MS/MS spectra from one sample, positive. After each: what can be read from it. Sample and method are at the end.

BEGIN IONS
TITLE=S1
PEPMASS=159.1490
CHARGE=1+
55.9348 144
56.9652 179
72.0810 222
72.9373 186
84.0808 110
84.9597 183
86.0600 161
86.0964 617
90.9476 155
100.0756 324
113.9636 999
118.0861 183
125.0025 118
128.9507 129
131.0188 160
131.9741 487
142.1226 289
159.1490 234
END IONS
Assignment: C8H19N2O+; most likely C8H18N2O as [M+H]+. No structure assigned. Some main peaks are unassigned, so the spectrum may be mixed. Retention time: 0.4 min.

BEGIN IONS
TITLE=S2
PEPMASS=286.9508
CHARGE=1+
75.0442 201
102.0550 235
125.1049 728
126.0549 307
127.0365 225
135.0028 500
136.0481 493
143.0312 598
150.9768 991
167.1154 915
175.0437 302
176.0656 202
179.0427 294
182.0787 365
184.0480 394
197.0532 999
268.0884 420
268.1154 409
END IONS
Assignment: By mass alone: 75.0442 C3H7O2+. Retention time: 0.3 min.

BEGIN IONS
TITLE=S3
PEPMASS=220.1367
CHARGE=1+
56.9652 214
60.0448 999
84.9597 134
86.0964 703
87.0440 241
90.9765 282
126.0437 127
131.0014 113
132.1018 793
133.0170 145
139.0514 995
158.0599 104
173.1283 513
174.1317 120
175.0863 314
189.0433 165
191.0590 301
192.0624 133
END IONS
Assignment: Composition C9H19N2O4+; not identified further. The selected precursor is its M+1 isotope peak. Retention time: 0.6 min.

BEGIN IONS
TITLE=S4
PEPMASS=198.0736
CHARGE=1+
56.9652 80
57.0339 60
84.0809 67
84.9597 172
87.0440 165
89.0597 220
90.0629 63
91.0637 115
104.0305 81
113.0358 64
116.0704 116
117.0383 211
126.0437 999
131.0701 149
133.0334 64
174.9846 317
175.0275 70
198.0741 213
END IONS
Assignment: Best ion formula, uncertain: C7H13NNaO4+. This ion alone may not settle the call. Some main peaks are unassigned, so the spectrum may be mixed. Retention time: 0.5 min.

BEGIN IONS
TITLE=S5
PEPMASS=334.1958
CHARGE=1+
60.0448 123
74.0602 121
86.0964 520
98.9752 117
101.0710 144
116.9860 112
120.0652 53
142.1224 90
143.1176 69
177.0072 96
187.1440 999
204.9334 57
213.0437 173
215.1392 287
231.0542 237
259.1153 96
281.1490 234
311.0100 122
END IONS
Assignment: [M+H]+ of C14H27N3O6; a weak lead is Leu-Thr-Thr, CC(C)CC(N)C(=O)NC(C(=O)NC(C(=O)O)C(C)O)C(C)O or something close to it. Retention time: 0.6 min.
Chance of each structure for C14H27N3O6 [M+H]+: Leu-Thr-Thr, CC(C)CC(N)C(=O)NC(C(=O)NC(C(=O)O)C(C)O)C(C)O (27%); Ile-Thr-Thr, CCC(C)C(N)C(=O)NC(C(=O)NC(C(=O)O)C(C)O)C(C)O (8%); not listed (65%)
Peak assignments: 60.0448 C2H6NO+; 74.0602 C3H8NO+; 86.0964 C5H12N+; 101.0710 C4H9N2O+; 120.0652 C4H10NO3+; 142.1224 C8H16NO+ (loss of C6H12N2O5); 143.1176 C7H15N2O+ (loss of C7H13NO5); 187.1440 C9H19N2O2+ (loss of C5H9NO4); 215.1392 C10H19N2O3+ (loss of C4H9NO3); 281.1490 C14H21N2O4+ (loss of 2 H2O + NH3)

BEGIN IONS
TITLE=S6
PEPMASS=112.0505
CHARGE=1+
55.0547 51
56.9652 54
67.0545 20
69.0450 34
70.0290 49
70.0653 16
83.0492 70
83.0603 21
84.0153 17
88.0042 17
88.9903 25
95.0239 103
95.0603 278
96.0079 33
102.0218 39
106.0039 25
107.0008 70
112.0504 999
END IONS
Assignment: C4H6N3O+; most likely C4H5N3O as [M+H]+. No structure assigned. Retention time: 0.3 min.

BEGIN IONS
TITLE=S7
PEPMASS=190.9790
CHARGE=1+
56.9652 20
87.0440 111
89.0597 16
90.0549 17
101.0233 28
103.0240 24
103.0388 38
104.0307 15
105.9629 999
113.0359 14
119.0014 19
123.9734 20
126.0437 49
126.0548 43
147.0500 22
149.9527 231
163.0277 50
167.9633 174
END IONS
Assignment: Reads as inorganic or metal-containing ion. Retention time: 0.4 min.

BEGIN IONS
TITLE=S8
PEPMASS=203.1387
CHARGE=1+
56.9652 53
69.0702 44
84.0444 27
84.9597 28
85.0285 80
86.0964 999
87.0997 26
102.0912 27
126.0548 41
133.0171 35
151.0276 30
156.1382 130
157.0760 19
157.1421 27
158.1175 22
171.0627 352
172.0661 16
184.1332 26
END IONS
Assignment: C9H19N2O3+; most likely C9H18N2O3 as [M+H]+. No structure assigned. Class: Carboxylic acids and derivatives. Retention time: 0.4 min.
Chance of each structure for C9H18N2O3 [M+H]+: Leu-ala, CC(C)CC(N)C(=O)NC(C)C(=O)O (14%); Ala-Ile, CCC(C)C(NC(=O)C(C)N)C(=O)O (8%); H-ile-ala-oh, CCC(C)C(N)C(=O)NC(C)C(=O)O (7%); not listed (71%)
Peak assignments: 69.0702 C5H9+ (loss of C4H10N2O3); 85.0285 C4H5O2+ (loss of C5H14N2O); 86.0964 C5H12N+ (loss of C4H7NO3); 126.0548 C6H8NO2+ (loss of C3H11NO)

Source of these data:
Organism: Homo sapiens
Acquired on: Q Exactive
Study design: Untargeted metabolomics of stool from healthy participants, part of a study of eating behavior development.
Sample metadata: clinical group: healthy; extract: ethanol-water (9:1); method: C18 RP-UHPLC, Q Exactive, positive mode; material: stool
Title: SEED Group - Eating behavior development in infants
